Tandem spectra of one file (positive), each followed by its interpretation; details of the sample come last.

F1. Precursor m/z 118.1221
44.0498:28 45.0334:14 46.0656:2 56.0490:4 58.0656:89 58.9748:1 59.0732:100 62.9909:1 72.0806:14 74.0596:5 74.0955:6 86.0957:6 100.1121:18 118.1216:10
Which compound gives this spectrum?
[M+H]+ of C6H15NO, probably N,N-Diethylethanolamine, CCN(CC)CCO. Estimated probability 0.80. tR 2814 s.
Peak assignments: 44.0498 C2H6N+ loss of C4H10O; 45.0334 C2H5O+ loss of C4H11N; 56.0490 C3H6N+ loss of C3H10O; 58.0656 C3H8N+ loss of C3H8O; 72.0806 C4H10N+ loss of C2H6O; 74.0596 C3H8NO+ loss of C3H8; 74.0955 C4H12N+ loss of C2H4O; 86.0957 C5H12N+ loss of CH4O; 100.1121 C6H14N+ loss of H2O; 118.1216 precursor
Structure candidates for C6H15NO [M+H]+, most likely first: 80% N,N-Diethylethanolamine, CCN(CC)CCO; 20% not listed

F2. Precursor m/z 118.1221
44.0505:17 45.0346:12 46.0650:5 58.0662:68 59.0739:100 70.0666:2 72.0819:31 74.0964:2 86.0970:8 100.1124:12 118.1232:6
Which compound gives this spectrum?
[M+H]+ of C6H15NO, probably N,N-Diethylethanolamine, CCN(CC)CCO. Class: Organonitrogen compounds. Estimated probability 0.80. tR 2888 s.
Peak assignments: 44.0505 C2H6N+ loss of C4H10O; 45.0346 C2H5O+ loss of C4H11N; 46.0650 C2H8N+ loss of C4H8O; 58.0662 C3H8N+ loss of C3H8O; 72.0819 C4H10N+ loss of C2H6O; 86.0970 C5H12N+ loss of CH4O; 100.1124 C6H14N+ loss of H2O; 118.1232 precursor
Structure candidates for C6H15NO [M+H]+, most likely first: 80% N,N-Diethylethanolamine, CCN(CC)CCO; 20% not listed

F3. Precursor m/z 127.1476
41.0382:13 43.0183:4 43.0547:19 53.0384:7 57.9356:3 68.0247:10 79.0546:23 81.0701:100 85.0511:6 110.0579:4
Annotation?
Ion formula C9H19+; adduct and structure open. Much of the strong signal is not assigned to this ion. tR 2729 s.

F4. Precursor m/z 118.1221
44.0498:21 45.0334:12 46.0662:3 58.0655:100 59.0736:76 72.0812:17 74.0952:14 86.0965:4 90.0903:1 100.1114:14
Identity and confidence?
[M+H]+ of C6H15NO, probably N,N-Diethylethanolamine, CCN(CC)CCO. Estimated probability 0.80. tR 2850 s.
Peak assignments: 44.0498 C2H6N+ loss of C4H10O; 45.0334 C2H5O+ loss of C4H11N; 58.0655 C3H8N+ loss of C3H8O; 72.0812 C4H10N+ loss of C2H6O; 86.0965 C5H12N+ loss of CH4O; 100.1114 C6H14N+ loss of H2O
Structure candidates for C6H15NO [M+H]+, most likely first: 80% N,N-Diethylethanolamine, CCN(CC)CCO; 20% not listed

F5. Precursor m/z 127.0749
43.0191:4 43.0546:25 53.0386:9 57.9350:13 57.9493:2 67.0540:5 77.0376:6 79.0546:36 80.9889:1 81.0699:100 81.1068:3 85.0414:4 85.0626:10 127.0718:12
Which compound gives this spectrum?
Likely formula C7H10O2 ([M+H]+, ion C7H11O2+). Estimated probability 0.89. tR 2818 s.
Peak assignments: 43.0546 C3H7+ loss of C4H4O2; 53.0386 C4H5+ loss of C3H6O2; 67.0540 C5H7+ loss of C2H4O2; 77.0376 C6H5+ loss of CH6O2; 79.0546 C6H7+ loss of CH4O2; 81.0699 C6H9+ loss of CH2O2

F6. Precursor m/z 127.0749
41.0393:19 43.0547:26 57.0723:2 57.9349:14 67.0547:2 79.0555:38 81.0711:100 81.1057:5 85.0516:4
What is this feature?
Tentative composition C7H11O2+. This spectrum alone may not be enough to confirm it. tR 2716 s.

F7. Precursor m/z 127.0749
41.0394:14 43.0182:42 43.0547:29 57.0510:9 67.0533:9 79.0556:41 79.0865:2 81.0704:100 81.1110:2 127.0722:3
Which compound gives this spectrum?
Likely formula C7H10O2 ([M+H]+, ion C7H11O2+). Estimated probability 0.90. tR 2888 s.
Peak assignments: 41.0394 C3H5+ loss of C4H6O2; 43.0182 C2H3O+ loss of C5H8O; 43.0547 C3H7+ loss of C4H4O2; 67.0533 C5H7+ loss of C2H4O2; 81.0704 C6H9+ loss of CH2O2

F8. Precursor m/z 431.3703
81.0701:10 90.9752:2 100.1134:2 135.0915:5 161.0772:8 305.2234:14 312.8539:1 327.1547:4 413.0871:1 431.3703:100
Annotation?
Fragments with one fitting formula: 135.0915 C8H11N2+, 81.0701 C6H9+. No formula scored well. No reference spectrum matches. tR 2809 s.

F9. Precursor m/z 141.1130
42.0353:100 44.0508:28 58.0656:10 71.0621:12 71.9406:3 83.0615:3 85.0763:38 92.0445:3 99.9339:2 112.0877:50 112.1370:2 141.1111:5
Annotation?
Tentative composition C6H13N4+. Another ion of the same compound would help confirm this. tR 2759 s.

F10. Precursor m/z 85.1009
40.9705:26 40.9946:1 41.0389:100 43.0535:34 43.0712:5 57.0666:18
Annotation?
Ion formula C6H13+; adduct and structure open. A better scan would help confirm this. Estimated probability 0.92. tR 2765 s.
Peak assignments: 41.0389 C3H5+ loss of C3H8; 43.0535 C3H7+ loss of C3H6

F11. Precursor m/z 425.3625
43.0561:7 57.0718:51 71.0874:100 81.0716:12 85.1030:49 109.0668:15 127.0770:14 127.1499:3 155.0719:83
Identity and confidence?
Tentative composition C26H49O4+. This spectrum alone may not be enough to confirm it. Much of the strong signal is not assigned to this ion. tR 2813 s.

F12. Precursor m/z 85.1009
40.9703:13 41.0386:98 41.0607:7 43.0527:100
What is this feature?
Ion formula C6H13+; adduct and structure open. A better scan would help confirm this. tR 2799 s.

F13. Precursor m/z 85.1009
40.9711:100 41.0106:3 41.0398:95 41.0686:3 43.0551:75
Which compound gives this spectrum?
Ion formula C6H13+; adduct and structure open. tR 2700 s.

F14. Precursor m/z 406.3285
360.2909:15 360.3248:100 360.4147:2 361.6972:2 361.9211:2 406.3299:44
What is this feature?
Mass differences fit CH2O2 to 360.3248. Tentative formulas, best first: C25H44NO3+ (77% of fragment height). If right, neutral C25H43NO3, [M+H]+. Assuming C25H44NO3+: main product ions: 360.3248 C24H42NO+, 360.2909 C23H38NO2+. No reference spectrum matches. tR 2896 s.

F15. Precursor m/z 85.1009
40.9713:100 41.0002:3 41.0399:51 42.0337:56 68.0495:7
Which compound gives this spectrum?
Ion formula C6H13+; adduct and structure open. A better scan would help confirm this. Much of the strong signal is not assigned to this ion. tR 2901 s.

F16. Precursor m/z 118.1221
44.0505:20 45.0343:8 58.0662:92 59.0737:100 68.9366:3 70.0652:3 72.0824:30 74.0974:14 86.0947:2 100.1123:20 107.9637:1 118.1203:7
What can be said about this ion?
[M+H]+ of C6H15NO, probably N,N-Diethylethanolamine, CCN(CC)CCO. Estimated probability 0.80. tR 2780 s.
Peak assignments: 44.0505 C2H6N+ loss of C4H10O; 45.0343 C2H5O+ loss of C4H11N; 58.0662 C3H8N+ loss of C3H8O; 74.0974 C4H12N+ loss of C2H4O; 100.1123 C6H14N+ loss of H2O
Structure candidates for C6H15NO [M+H]+, most likely first: 80% N,N-Diethylethanolamine, CCN(CC)CCO; 20% not listed

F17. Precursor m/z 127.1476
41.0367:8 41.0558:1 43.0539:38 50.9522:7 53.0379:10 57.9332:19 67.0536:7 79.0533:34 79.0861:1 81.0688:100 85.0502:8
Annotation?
Ion formula C9H19+; adduct and structure open. Much of the strong signal is not assigned to this ion. tR 2769 s.

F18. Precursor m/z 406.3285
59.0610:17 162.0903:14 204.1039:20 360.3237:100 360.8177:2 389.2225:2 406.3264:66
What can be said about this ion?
Mass differences fit CH2O2 to 360.3237. Fragments with one fitting formula: 59.0610 C2H7N2+. No formula scored well. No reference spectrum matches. tR 2731 s.

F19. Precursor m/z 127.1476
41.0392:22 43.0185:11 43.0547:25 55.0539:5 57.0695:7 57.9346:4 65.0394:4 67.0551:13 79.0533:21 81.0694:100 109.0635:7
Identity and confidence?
Ion formula C9H19+; adduct and structure open. Much of the strong signal is not assigned to this ion. tR 2872 s.

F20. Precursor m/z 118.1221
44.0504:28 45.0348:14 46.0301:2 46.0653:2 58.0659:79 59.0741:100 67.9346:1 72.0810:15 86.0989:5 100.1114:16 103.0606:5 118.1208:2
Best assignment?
[M+H]+ of C6H15NO, probably N,N-Diethylethanolamine, CCN(CC)CCO. Class: Organonitrogen compounds. Estimated probability 0.80. tR 2744 s.
Peak assignments: 44.0504 C2H6N+ loss of C4H10O; 58.0659 C3H8N+ loss of C3H8O; 72.0810 C4H10N+ loss of C2H6O; 100.1114 C6H14N+ loss of H2O
Structure candidates for C6H15NO [M+H]+, most likely first: 80% N,N-Diethylethanolamine, CCN(CC)CCO; 20% not listed

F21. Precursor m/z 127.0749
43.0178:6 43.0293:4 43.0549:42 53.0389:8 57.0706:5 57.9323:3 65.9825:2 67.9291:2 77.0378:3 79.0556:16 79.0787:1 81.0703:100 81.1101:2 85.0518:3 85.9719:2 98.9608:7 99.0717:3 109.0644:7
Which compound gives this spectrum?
Likely formula C7H10O2 ([M+H]+, ion C7H11O2+). Estimated probability 0.89. tR 2750 s.
Peak assignments: 43.0178 C2H3O+ loss of C5H8O; 43.0549 C3H7+ loss of C4H4O2; 53.0389 C4H5+ loss of C3H6O2; 57.0706 C4H9+ loss of C3H2O2; 81.0703 C6H9+ loss of CH2O2; 109.0644 C7H9O+ loss of H2O

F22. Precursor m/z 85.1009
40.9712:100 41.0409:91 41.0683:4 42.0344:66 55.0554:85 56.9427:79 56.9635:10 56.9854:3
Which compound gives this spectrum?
Ion formula C6H13+; adduct and structure open. Much of the strong signal is not assigned to this ion. tR 2734 s.

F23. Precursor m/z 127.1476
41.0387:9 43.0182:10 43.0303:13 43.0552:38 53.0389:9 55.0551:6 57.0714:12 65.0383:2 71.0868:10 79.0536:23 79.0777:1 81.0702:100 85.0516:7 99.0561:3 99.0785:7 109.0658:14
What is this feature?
Ion formula C9H19+; adduct and structure open. Much of the strong signal is not assigned to this ion. tR 2801 s.

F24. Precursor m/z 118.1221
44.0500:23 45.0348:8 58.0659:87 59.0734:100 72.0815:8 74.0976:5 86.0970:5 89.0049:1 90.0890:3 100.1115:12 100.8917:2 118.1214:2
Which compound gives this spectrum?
[M+H]+ of C6H15NO, probably N,N-Diethylethanolamine, CCN(CC)CCO. Estimated probability 0.80. tR 2712 s.
Peak assignments: 44.0500 C2H6N+ loss of C4H10O; 58.0659 C3H8N+ loss of C3H8O; 72.0815 C4H10N+ loss of C2H6O; 74.0976 C4H12N+ loss of C2H4O; 86.0970 C5H12N+ loss of CH4O; 100.1115 C6H14N+ loss of H2O; 118.1214 precursor
Structure candidates for C6H15NO [M+H]+, most likely first: 80% N,N-Diethylethanolamine, CCN(CC)CCO; 20% not listed

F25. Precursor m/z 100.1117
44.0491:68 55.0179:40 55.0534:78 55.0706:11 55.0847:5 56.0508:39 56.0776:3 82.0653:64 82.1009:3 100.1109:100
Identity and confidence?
Likely formula C6H13N ([M+H]+, ion C6H14N+). tR 2702 s.

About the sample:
Sample origin: Homo sapiens
Instrument: 6545 Q-TOF LC/MS
Sample: blank injection
Study: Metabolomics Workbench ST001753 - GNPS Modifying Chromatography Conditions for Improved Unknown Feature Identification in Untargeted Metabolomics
